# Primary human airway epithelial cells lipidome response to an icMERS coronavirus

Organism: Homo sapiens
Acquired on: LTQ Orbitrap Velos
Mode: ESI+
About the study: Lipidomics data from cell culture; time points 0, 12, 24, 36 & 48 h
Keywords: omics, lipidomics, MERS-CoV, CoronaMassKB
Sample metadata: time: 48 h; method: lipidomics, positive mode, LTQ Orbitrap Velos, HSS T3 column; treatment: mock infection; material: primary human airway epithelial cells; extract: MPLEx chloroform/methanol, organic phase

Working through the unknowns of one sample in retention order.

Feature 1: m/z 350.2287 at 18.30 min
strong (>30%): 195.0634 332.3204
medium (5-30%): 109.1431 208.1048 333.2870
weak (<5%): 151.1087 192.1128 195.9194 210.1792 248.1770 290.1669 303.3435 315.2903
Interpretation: Ion formula C18H33NNaO4+; adduct and structure open. A better scan would help confirm this.

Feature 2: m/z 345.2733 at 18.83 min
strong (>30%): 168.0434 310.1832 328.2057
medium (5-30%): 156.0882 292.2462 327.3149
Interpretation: Ion formula probably C21H38NaO2+. This ion alone may not settle the call. Some main peaks are unassigned, so the spectrum may be mixed.

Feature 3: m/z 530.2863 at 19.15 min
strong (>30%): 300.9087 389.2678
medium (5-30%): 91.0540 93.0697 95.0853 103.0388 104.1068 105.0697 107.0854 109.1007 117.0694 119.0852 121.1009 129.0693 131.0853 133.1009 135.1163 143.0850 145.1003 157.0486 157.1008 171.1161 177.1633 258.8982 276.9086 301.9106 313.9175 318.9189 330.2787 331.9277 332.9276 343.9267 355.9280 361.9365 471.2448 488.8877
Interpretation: Ion formula probably C26H45NO8P+. Class: Glycerophospholipids.
Peak assignments: 91.0540 C7H7+; 93.0697 C7H9+; 95.0853 C7H11+; 103.0388 C4H7O3+; 104.1068 C5H14NO+; 105.0697 C8H9+; 107.0854 C8H11+; 109.1007 C8H13+; 117.0694 C9H9+; 119.0852 C9H11+; 121.1009 C9H13+; 129.0693 C10H9+; 131.0853 C10H11+; 133.1009 C10H13+; 135.1163 C10H15+; 143.0850 C11H11+; 145.1003 C11H13+; 157.0486 C7H9O4+; 157.1008 C12H13+; 171.1161 C13H15+; 177.1633 C13H21+; 330.2787 C22H36NO+; 389.2678 C24H37O4+

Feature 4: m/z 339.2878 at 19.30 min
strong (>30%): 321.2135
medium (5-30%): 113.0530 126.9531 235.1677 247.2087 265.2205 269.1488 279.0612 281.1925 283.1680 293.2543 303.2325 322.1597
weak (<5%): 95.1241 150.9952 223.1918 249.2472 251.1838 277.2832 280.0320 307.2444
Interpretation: Ion formula C21H39O3+; adduct and structure open. A better scan would help confirm this. Some main peaks are unassigned, so the spectrum may be mixed.

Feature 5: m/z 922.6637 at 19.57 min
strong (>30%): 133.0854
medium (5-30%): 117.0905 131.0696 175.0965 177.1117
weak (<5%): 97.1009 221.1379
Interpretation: Ion formula probably C45H96NO17+.
Structure candidates for C45H92O17 [M+NH4]+, most likely first: CCCCCCCCCCCCCOCCOCCOCCOCCOCCOCCOCCOCCOCCOCCOCCOCCOCCOCCOCCOCCO 42%; CC(C)CCCCCCCCCCOCCOCCOCCOCCOCCOCCOCCOCCOCCOCCOCCOCCOCCOCCOCCOCCO 6%; other 52%
Peak assignments: 97.1009 C7H13+; 117.0905 C6H13O2+; 131.0696 C6H11O3+; 133.0854 C6H13O3+; 175.0965 C8H15O4+; 177.1117 C8H17O4+

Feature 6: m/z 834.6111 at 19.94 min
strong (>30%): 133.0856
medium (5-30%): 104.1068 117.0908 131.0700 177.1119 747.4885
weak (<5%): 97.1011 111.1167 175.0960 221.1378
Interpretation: Likely formula C41H84O15 ([M+NH4]+, ion C41H88NO15+).
Structure candidates for C41H84O15 [M+NH4]+, most likely first: CCCCCCCCCCCCCOCCOCCOCCOCCOCCOCCOCCOCCOCCOCCOCCOCCOCCOCCO 30%; CC(C)CCCCCCCCCCOCCOCCOCCOCCOCCOCCOCCOCCOCCOCCOCCOCCOCCOCCO 9%; other 61%
Peak assignments: 97.1011 C7H13+; 117.0908 C6H13O2+; 131.0700 C6H11O3+; 133.0856 C6H13O3+; 177.1119 C8H17O4+

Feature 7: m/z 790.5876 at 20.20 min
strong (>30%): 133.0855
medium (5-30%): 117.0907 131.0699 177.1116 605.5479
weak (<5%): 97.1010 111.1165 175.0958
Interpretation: Likely formula C39H80O14 ([M+NH4]+, ion C39H84NO14+). Class: Organooxygen compounds.
Structure candidates for C39H80O14 [M+NH4]+, most likely first: CCCCCCCCCCCCCOCCOCCOCCOCCOCCOCCOCCOCCOCCOCCOCCOCCOCCO 29%; CC(C)CCCCCCCCCCOCCOCCOCCOCCOCCOCCOCCOCCOCCOCCOCCOCCOCCO 11%; other 60%
Peak assignments: 97.1010 C7H13+; 111.1165 C8H15+; 117.0907 C6H13O2+; 131.0699 C6H11O3+; 133.0855 C6H13O3+; 177.1116 C8H17O4+

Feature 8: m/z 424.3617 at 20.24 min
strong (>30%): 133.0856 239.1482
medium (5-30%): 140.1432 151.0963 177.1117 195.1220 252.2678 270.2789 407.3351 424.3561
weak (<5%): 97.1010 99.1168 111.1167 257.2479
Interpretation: Likely Laureth-5, CCCCCCCCCCCCOCCOCCOCCOCCOCCO or a close isomer (C22H46O6, [M+NH4]+). Class: Organooxygen compounds.
Structure candidates for C22H46O6 [M+NH4]+, most likely first: Laureth-5, CCCCCCCCCCCCOCCOCCOCCOCCOCCO 77%; other 23%
Peak assignments: 97.1010 C7H13+; 111.1167 C8H15+; 151.0963 C6H15O4+; 195.1220 C8H19O5+; 239.1482 C10H23O6+; 407.3351 C22H47O6+ loss of NH3

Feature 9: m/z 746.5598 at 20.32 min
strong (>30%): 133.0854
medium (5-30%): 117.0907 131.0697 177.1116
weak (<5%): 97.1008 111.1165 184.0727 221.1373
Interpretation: [M+NH4]+ of C37H76O13; a weak lead is CCCCCCCCCCCCCOCCOCCOCCOCCOCCOCCOCCOCCOCCOCCOCCOCCO or something close to it. Class: Organooxygen compounds.
Structure candidates for C37H76O13 [M+NH4]+, most likely first: CCCCCCCCCCCCCOCCOCCOCCOCCOCCOCCOCCOCCOCCOCCOCCOCCO 35%; CC(C)CCCCCCCCCCOCCOCCOCCOCCOCCOCCOCCOCCOCCOCCOCCOCCO 6%; other 59%
Peak assignments: 97.1008 C7H13+; 117.0907 C6H13O2+; 131.0697 C6H11O3+; 133.0854 C6H13O3+; 177.1116 C8H17O4+

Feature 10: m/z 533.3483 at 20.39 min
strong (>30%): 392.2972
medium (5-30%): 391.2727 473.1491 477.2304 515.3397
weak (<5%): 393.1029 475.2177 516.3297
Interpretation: Ion formula probably C29H49N4O3S+.
Peak assignments: 392.2972 C24H42NOS+; 515.3397 C29H47N4O2S+ loss of H2O

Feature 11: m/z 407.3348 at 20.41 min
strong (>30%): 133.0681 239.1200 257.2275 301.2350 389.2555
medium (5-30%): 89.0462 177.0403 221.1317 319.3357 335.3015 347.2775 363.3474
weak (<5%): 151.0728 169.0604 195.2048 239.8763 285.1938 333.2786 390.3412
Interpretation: Ion formula C22H47O6+; adduct and structure open. A better scan would help confirm this. Some main peaks are unassigned, so the spectrum may be mixed.

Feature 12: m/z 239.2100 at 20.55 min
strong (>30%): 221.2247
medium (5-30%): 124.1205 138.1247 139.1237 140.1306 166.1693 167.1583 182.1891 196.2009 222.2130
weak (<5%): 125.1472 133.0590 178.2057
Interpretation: Ion formula C14H27N2O+; adduct and structure open. A better scan would help confirm this. Some main peaks are unassigned, so the spectrum may be mixed.

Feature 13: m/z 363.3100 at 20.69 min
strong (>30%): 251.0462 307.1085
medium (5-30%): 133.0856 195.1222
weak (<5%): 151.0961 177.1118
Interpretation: Ion formula probably C20H43O5+. Some main peaks are unassigned, so the spectrum may be mixed.

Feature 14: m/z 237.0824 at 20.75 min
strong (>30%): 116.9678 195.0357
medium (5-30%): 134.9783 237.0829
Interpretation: Reads as calcium adduct ion (CaC8H21O3S+).

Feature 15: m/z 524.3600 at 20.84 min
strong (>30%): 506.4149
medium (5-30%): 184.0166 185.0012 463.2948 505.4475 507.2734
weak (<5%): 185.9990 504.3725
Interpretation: Ion formula probably C26H53NO7P+. The selected precursor is its M+2 isotope peak.

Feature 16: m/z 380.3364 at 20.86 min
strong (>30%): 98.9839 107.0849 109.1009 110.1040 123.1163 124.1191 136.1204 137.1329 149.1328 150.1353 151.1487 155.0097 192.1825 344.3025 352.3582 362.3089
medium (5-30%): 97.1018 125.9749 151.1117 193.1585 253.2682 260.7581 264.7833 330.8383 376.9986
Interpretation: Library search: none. No formula scored well. Fragments with one fitting formula: 151.1117 C10H15O+, 149.1328 C11H17+, 137.1329 C10H17+, 123.1163 C9H15+, 109.1009 C8H13+, 107.0849 C8H11+.
